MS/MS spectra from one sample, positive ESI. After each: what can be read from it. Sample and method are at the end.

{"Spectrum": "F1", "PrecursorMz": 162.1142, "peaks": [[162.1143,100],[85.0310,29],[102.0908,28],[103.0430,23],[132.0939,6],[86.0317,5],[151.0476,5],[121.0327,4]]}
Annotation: The ion is C7H16NO3+. A better scan would help confirm this. (p = 0.92). tR 39 s.
Assigned peaks: 162.1143: precursor | 102.0908: C5H12NO+ | 85.0310: C4H5O2+

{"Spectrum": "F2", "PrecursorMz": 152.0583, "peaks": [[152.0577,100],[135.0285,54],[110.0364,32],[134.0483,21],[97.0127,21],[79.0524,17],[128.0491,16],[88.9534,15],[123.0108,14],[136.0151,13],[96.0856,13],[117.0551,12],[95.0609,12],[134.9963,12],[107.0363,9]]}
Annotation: The ion is C5H6N5O+. tR 39 s.

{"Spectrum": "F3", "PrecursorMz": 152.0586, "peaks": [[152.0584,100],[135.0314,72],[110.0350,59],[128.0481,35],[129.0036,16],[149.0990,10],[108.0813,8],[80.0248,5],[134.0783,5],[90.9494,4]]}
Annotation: The ion is C5H6N5O+. Class: Imidazopyrimidines. A better scan would help confirm this. (p = 0.93). tR 40 s.
Assigned peaks: 152.0584: precursor | 135.0314: C5H3N4O+ | 110.0350: C4H4N3O+ | 80.0248: C3H2N3+

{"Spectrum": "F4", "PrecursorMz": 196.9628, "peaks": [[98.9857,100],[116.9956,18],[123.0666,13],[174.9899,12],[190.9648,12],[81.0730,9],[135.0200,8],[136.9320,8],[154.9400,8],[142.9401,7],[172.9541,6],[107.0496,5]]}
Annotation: Reads as inorganic or metal-containing ion. (p = 0.80). tR 42 s.

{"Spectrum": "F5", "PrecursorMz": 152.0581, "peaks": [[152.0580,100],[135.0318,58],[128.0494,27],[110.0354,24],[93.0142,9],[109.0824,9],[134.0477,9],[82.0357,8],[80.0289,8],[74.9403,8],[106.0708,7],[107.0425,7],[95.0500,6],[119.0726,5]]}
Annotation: The ion is C5H6N5O+. Class: Imidazopyrimidines. A better scan would help confirm this. (p = 0.92). tR 42 s.
Assigned peaks: 152.0580: precursor | 135.0318: C5H3N4O+ | 134.0477: C5H4N5+ | 110.0354: C4H4N3O+

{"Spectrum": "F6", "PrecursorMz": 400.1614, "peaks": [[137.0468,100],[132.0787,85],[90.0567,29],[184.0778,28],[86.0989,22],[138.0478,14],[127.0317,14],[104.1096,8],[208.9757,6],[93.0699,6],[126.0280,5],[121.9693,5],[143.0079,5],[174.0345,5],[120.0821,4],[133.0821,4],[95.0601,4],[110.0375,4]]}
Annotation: By mass alone: 104.1096 C5H14NO+, 90.0567 C3H8NO2+, 86.0989 C5H12N+. Possible markers: 86.0989 (leucine or isoleucine immonium). tR 43 s.

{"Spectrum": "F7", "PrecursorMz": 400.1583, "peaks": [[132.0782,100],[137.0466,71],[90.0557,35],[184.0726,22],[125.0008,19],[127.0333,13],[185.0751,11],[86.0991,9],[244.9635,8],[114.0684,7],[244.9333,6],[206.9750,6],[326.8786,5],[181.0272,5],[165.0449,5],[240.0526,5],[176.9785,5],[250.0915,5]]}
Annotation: By mass alone: 90.0557 C3H8NO2+, 86.0991 C5H12N+. tR 44 s.

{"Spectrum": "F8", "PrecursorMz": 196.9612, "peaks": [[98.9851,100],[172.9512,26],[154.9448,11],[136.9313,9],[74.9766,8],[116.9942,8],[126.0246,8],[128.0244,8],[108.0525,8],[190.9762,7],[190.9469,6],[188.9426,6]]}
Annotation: Reads as inorganic or metal-containing ion. (p = 0.80). tR 45 s.

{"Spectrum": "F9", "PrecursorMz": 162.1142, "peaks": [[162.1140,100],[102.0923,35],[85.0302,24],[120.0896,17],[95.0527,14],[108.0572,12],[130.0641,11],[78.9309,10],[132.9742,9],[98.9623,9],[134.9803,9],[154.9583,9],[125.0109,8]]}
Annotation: The ion is C7H16NO3+. A better scan would help confirm this. tR 46 s.

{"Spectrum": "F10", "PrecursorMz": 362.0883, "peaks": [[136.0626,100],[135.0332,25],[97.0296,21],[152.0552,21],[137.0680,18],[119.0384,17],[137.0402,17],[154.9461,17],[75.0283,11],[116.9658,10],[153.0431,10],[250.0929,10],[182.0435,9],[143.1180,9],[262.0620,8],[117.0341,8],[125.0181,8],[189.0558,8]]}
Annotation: C11H17N5O7P+; most likely C11H16N5O7P as [M+H]+. No structure assigned. A better scan would help confirm this. (p = 0.75). tR 47 s.
Assigned peaks: 97.0296: C5H5O2+
Candidates for C11H16N5O7P [M+H]+, with the chance of each: COP(=O)(O)OCC1OC(n2cnc3c(N)ncnc32)C(O)C1O 16% | 2'-O-methyladenosine 5'-monophosphate, COC1C(O)C(COP(=O)(O)O)OC1n1cnc2c(N)ncnc21 7% | COCC1OC(n2cnc3c(N)ncnc32)C(O)C1OP(=O)(O)O 3% | none of these 74%

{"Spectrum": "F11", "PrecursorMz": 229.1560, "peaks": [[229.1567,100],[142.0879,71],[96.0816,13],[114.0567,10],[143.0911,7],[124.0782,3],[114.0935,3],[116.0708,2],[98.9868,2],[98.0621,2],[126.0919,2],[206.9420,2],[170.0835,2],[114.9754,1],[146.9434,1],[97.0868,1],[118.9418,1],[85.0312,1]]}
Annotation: Tentatively Tmap, CC(C(=O)N1CCCC1C(=O)[O-])[N+](C)(C)C (C11H21N2O3, [M]+). (p = 0.69). tR 50 s.
Assigned peaks: 229.1567: precursor | 142.0879: C7H12NO2+ | 124.0782: C7H10NO+ | 114.0567: C5H8NO2+ | 96.0816: C6H10N+
Candidates, with the chance of each: Tmap, CC(C(=O)N1CCCC1C(=O)[O-])[N+](C)(C)C as [M]+ 69% | C[N+](C)(C)CCC(=O)N1CCCC1C(=O)O as [M]+ (in silico) 3% | none of these 28%

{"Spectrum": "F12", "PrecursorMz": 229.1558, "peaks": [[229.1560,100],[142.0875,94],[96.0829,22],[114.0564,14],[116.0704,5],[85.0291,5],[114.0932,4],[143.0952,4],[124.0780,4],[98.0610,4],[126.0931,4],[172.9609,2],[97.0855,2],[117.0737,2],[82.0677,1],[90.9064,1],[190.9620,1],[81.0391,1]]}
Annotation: Tentatively Tmap, CC(C(=O)N1CCCC1C(=O)[O-])[N+](C)(C)C (C11H21N2O3, [M]+). (p = 0.68). tR 51 s.
Assigned peaks: 229.1560: precursor | 142.0875: C7H12NO2+ | 124.0780: C7H10NO+ | 116.0704: C5H10NO2+ | 114.0932: C6H12NO+ | 114.0564: C5H8NO2+ | 98.0610: C5H8NO+ | 96.0829: C6H10N+ | 85.0291: C4H5O2+
Candidates, with the chance of each: Tmap, CC(C(=O)N1CCCC1C(=O)[O-])[N+](C)(C)C as [M]+ 68% | C[N+](C)(C)CCC(=O)N1CCCC1C(=O)O as [M]+ (in silico) 3% | none of these 29%

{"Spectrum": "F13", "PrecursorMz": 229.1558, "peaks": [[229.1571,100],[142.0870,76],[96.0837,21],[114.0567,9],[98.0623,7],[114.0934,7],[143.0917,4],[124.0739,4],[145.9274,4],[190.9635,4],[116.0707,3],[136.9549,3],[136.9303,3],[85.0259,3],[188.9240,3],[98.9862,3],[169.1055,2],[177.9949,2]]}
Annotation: Tentatively Tmap, CC(C(=O)N1CCCC1C(=O)[O-])[N+](C)(C)C (C11H21N2O3, [M]+). (p = 0.65). tR 53 s.
Assigned peaks: 229.1571: precursor | 142.0870: C7H12NO2+ | 116.0707: C5H10NO2+ | 114.0934: C6H12NO+ | 114.0567: C5H8NO2+ | 98.0623: C5H8NO+ | 96.0837: C6H10N+
Candidates, with the chance of each: Tmap, CC(C(=O)N1CCCC1C(=O)[O-])[N+](C)(C)C as [M]+ 65% | C[N+](C)(C)CCC(=O)N1CCCC1C(=O)O as [M]+ (in silico) 3% | none of these 32%

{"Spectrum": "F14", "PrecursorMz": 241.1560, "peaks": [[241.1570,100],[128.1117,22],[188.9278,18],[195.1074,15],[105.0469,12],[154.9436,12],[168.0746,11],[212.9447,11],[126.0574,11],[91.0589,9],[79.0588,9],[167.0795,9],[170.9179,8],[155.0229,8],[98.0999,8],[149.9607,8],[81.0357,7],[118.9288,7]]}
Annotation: Tentative composition C12H21N2O3+. A better scan would help confirm this. tR 53 s.

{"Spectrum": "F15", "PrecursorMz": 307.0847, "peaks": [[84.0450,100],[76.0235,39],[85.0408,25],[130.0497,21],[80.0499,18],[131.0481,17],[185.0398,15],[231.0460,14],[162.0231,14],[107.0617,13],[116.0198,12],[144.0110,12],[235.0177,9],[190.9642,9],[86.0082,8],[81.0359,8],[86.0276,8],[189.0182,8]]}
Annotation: By mass alone: 85.0408 C3H5N2O+, 81.0359 C5H5O+. tR 54 s.

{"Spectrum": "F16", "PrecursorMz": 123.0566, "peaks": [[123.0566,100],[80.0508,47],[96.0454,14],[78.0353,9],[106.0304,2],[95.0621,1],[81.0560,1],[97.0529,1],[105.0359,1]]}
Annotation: Likely Nicotinamide, NC(=O)c1cccnc1 (C6H6N2O, [M+H]+). Class: Pyridines and derivatives. A better scan would help confirm this. (p = 0.78). tR 55 s.
Assigned peaks: 123.0566: precursor | 96.0454: C5H6NO+ | 80.0508: C5H6N+ | 78.0353: C5H4N+
Candidates for C6H6N2O [M+H]+, with the chance of each: Nicotinamide, NC(=O)c1cccnc1 78% | none of these 22%

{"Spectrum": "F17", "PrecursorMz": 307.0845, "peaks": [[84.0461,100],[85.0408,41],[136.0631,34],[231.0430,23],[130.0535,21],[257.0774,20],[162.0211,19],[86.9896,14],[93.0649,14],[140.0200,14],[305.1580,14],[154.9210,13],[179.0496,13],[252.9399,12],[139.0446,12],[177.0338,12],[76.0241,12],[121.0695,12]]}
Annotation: By mass alone: 85.0408 C3H5N2O+, 84.0461 C4H6NO+. Possible markers: 84.0461 (glutamate or glutamine fragment). tR 58 s.

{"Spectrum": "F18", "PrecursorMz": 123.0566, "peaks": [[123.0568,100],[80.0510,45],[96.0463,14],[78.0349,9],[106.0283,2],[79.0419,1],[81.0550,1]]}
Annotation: Likely Nicotinamide, NC(=O)c1cccnc1 (C6H6N2O, [M+H]+). Class: Pyridines and derivatives. A better scan would help confirm this. (p = 0.74). tR 62 s.
Assigned peaks: 123.0568: precursor | 106.0283: C6H4NO+ | 96.0463: C5H6NO+ | 80.0510: C5H6N+ | 78.0349: C5H4N+
Candidates for C6H6N2O [M+H]+, with the chance of each: Nicotinamide, NC(=O)c1cccnc1 74% | none of these 26%

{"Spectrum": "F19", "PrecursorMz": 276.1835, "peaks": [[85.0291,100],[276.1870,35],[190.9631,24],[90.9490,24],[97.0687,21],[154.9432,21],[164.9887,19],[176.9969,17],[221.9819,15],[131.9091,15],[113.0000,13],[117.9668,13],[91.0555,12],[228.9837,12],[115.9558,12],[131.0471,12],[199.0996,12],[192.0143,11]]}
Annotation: Tentative composition C13H26NO5+. A better scan would help confirm this. Some main peaks are unassigned, so the spectrum may be mixed. tR 65 s.

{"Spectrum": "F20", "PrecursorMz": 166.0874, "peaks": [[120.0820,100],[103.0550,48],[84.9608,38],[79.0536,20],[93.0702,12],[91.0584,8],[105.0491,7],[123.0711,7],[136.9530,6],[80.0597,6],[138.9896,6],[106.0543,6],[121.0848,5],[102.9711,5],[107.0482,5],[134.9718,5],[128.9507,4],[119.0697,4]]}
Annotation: C9H12NO2+; most likely C9H11NO2 as [M+H]+. No structure assigned. A better scan would help confirm this. (p = 0.87). tR 65 s.
Assigned peaks: 120.0820: C8H10N+ | 103.0550: C8H7+ | 93.0702: C7H9+ | 79.0536: C6H7+

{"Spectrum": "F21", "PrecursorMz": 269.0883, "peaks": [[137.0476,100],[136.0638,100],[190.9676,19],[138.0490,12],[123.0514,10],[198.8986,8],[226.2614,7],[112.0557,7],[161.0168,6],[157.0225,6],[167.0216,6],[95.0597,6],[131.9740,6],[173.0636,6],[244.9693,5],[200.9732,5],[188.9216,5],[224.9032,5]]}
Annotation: C10H13N4O5+; most likely C10H12N4O5 as [M+H]+. No structure assigned. A better scan would help confirm this. (p = 0.87). tR 70 s.
Assigned peaks: 167.0216: C5H3N4O3+ | 137.0476: C5H5N4O+ | 95.0597: C5H7N2+
Candidates for C10H12N4O5 [M+H]+, with the chance of each: Inosine, O=c1nc[nH]c2c1ncn2C1OC(CO)C(O)C1O 24% | Allopurinol riboside, OCC1OC(n2ncc3c(O)ncnc32)C(O)C1O 10% | none of these 66%

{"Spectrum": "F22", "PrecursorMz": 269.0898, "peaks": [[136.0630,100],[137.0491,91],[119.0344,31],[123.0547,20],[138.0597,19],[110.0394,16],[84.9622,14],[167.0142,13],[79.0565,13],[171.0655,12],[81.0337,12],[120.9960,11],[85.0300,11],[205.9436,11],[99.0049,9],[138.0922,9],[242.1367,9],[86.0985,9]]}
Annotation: C10H13N4O5+; most likely C10H12N4O5 as [M+H]+. No structure assigned. Class: Purine nucleosides. (p = 0.72). tR 73 s.
Assigned peaks: 138.0922: C8H12NO+ | 136.0630: C4H10NO4+ | 119.0344: C4H7O4+ | 85.0300: C4H5O2+ | 81.0337: C5H5O+ | 79.0565: C6H7+
Candidates for C10H12N4O5 [M+H]+, with the chance of each: Allopurinol riboside, OCC1OC(n2ncc3c(O)ncnc32)C(O)C1O 26% | Inosine, O=c1nc[nH]c2c1ncn2C1OC(CO)C(O)C1O 7% | none of these 67%

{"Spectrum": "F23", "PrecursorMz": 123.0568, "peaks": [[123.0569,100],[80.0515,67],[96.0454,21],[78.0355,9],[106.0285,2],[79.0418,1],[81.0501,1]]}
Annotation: Tentative composition C6H7N2O+. A better scan would help confirm this. (p = 0.53). tR 74 s.
Assigned peaks: 123.0569: precursor | 96.0454: C5H6NO+ | 80.0515: C5H6N+ | 78.0355: C5H4N+
Candidates for C6H6N2O [M+H]+, with the chance of each: Nicotinamide, NC(=O)c1cccnc1 41% | none of these 59%

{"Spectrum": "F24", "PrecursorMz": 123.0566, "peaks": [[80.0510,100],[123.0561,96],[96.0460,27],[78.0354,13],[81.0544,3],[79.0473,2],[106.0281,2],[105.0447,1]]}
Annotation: Likely Nicotinamide, NC(=O)c1cccnc1 (C6H6N2O, [M+H]+). Class: Pyridines and derivatives. A better scan would help confirm this. (p = 0.79). tR 89 s.
Assigned peaks: 123.0561: precursor | 96.0460: C5H6NO+ | 80.0510: C5H6N+ | 78.0354: C5H4N+
Candidates for C6H6N2O [M+H]+, with the chance of each: Nicotinamide, NC(=O)c1cccnc1 79% | none of these 21%

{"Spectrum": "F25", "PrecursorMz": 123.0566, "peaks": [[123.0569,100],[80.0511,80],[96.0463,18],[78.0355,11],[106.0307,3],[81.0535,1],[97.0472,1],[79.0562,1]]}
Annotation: Likely Nicotinamide, NC(=O)c1cccnc1 (C6H6N2O, [M+H]+). Class: Pyridines and derivatives. A better scan would help confirm this. (p = 0.77). tR 90 s.
Assigned peaks: 123.0569: precursor | 96.0463: C5H6NO+ | 80.0511: C5H6N+ | 78.0355: C5H4N+
Candidates for C6H6N2O [M+H]+, with the chance of each: Nicotinamide, NC(=O)c1cccnc1 77% | none of these 23%

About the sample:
Organism: Mus musculus
Instrument: maXis
Material: heart tissue
Health: uninfected control
Dataset: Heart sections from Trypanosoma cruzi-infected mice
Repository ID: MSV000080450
